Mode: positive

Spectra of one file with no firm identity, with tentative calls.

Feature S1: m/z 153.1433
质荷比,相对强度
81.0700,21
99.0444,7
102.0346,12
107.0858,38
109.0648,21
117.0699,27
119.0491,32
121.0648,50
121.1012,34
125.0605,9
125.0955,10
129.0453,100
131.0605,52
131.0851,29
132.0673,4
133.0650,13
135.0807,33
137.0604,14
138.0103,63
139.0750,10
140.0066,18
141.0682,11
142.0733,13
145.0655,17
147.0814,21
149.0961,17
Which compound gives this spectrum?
No confident formula. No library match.

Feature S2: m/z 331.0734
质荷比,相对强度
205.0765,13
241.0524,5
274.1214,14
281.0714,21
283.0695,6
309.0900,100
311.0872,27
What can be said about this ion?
Tentative composition C17H13ClN4Na+. Much of the strong signal is not assigned to this ion.

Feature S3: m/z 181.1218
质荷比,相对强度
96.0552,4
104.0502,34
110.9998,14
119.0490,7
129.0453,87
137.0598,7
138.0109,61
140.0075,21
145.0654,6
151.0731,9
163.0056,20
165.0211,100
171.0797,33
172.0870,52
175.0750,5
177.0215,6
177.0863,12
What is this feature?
No confident formula. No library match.
